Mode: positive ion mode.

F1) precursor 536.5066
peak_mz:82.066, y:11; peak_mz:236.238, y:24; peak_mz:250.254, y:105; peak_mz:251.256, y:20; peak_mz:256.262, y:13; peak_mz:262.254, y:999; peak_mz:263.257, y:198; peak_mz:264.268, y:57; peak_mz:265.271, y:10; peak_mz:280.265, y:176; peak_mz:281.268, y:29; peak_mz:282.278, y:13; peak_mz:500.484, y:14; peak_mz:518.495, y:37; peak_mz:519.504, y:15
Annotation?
Tentatively the lipid Cer 34:2;O2 (C34H65NO3, [M+H]+). Elutes at 10.3 min.

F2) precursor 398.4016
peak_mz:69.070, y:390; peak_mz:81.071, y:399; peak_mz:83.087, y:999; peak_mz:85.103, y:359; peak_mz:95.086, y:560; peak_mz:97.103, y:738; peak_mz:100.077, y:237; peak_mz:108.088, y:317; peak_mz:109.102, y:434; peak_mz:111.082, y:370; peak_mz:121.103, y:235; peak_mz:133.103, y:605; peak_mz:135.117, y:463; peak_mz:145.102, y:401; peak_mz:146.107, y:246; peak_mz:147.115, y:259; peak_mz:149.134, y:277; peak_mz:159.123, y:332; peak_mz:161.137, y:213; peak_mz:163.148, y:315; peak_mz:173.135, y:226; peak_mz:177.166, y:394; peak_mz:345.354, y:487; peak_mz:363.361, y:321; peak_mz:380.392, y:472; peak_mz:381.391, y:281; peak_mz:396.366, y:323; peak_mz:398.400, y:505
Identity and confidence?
Composition C25H52NO2+; not identified further. This scan alone may not settle the call. Elutes at 10.1 min.

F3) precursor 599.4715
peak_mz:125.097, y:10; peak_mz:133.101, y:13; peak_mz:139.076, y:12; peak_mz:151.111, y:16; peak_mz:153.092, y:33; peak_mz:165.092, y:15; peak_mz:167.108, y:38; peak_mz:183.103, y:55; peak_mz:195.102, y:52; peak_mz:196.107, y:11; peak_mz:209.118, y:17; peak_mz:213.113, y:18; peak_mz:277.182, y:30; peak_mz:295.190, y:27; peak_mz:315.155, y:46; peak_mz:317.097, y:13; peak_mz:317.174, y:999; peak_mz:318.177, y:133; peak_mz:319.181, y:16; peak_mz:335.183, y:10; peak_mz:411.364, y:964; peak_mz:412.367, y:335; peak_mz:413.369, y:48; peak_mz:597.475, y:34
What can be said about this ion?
C38H63O5+; most likely C38H62O5 as [M+H]+. No structure assigned. Elutes at 10.2 min.
Ranked candidates for C38H62O5 [M+H]+: CCC(CCC(C)C1CCC2C3C(=O)C=C4CC(OC(=O)CCCCCCCC(=O)O)CCC4(C)C3CCC12C)C(C)C (in silico) 0.15; not listed 0.85

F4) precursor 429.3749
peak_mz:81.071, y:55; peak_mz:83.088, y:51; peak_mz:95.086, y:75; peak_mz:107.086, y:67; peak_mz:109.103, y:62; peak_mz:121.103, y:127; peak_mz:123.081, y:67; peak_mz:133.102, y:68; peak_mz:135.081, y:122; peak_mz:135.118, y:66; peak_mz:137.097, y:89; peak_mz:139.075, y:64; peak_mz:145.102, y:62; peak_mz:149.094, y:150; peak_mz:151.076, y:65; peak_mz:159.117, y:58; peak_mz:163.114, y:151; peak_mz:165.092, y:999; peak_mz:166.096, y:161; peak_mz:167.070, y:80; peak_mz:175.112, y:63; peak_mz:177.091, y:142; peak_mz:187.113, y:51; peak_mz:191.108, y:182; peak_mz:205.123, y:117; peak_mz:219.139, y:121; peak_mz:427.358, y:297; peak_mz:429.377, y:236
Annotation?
C29H49O2+; most likely C29H48O2 as [M+H]+. No structure assigned. Class: Prenol lipids. This scan alone may not settle the call. Elutes at 10.2 min.
Ranked candidates for C29H48O2 [M+H]+: Cc1c(C)c2c(c(C)c1O)CCC(C)(C=CCC(C)CCCC(C)CCCC(C)C)O2 0.17; Cc1c(C)c2c(c(C)c1O)CCC(C)(CCCC(C)CCCC(C)CCC1CC1C)O2 0.05; C=C(C)C(CCC(C)CCCC(C)C)CCC1(C)CCc2c(C)c(O)c(C)c(C)c2O1 0.04; CCCCCCCCCCCCCC=CCC1(C)CCc2c(C)c(O)c(C)c(C)c2O1 0.03; not listed 0.71

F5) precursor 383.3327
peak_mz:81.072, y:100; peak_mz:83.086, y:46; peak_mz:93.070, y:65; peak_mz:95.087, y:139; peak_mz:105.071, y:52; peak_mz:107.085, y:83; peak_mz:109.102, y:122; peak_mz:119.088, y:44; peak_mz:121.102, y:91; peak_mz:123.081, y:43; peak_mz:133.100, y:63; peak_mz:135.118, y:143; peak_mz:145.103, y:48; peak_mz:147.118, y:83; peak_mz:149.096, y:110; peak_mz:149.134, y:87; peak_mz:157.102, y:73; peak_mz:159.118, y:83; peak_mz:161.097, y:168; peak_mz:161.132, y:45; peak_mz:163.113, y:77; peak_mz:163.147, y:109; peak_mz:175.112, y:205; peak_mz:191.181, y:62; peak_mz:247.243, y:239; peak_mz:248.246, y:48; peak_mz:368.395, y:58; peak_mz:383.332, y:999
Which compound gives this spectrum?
Tentatively CC(C)CCCC(C)C1CCC2C3=CC=C4CC(=O)CCC4(C)C3CCC21C (C27H42O, [M+H]+). Class: Steroids and steroid derivatives. Elutes at 10.1 min.
Ranked candidates for C27H42O [M+H]+: CC(C)CCCC(C)C1CCC2C3=CC=C4CC(=O)CCC4(C)C3CCC21C 0.64; 3,5-cholestadien-7-one, CC(C)CCCC(C)C1CCC2C3C(=O)C=C4C=CCCC4(C)C3CCC12C 0.10; not listed 0.26

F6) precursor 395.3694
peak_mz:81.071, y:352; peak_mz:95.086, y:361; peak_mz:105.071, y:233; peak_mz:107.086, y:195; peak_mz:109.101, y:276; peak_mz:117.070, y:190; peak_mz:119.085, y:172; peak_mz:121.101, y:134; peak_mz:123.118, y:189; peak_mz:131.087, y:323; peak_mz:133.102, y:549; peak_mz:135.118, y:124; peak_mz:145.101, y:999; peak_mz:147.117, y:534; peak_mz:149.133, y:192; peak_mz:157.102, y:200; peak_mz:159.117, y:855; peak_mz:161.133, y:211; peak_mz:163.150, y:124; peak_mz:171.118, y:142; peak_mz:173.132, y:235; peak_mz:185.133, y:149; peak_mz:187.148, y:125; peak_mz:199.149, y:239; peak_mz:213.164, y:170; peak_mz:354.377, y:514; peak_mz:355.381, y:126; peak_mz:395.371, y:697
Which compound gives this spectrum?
C29H47+; most likely C29H50O2 as [M+H-2H2O]+. No structure assigned. Class: Steroids and steroid derivatives. Elutes at 10.1 min.

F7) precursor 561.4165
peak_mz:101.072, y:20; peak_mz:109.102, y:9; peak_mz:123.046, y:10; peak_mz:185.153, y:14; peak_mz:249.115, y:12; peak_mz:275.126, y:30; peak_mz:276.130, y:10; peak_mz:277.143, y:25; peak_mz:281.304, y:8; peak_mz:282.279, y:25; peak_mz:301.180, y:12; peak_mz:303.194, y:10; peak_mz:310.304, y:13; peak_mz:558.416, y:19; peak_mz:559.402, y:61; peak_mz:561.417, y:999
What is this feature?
Small ions: 109.102 C8H13+, 101.072 C4H9N2O+. Elutes at 9.9 min.

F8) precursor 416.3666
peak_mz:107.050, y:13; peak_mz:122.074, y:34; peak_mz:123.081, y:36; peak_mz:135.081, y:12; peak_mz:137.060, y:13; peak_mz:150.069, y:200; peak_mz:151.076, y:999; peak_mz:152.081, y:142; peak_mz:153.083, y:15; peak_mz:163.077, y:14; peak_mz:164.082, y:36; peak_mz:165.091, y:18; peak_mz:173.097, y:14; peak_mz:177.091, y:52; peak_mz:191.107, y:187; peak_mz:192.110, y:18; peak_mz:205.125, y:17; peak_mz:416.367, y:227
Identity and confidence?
Candidate ion formulas, none certain: C26H46N3O+, score 0.09. Elutes at 10.4 min.

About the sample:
Organism or sample type: Homo sapiens
Mass spectrometer: maXis
Preparation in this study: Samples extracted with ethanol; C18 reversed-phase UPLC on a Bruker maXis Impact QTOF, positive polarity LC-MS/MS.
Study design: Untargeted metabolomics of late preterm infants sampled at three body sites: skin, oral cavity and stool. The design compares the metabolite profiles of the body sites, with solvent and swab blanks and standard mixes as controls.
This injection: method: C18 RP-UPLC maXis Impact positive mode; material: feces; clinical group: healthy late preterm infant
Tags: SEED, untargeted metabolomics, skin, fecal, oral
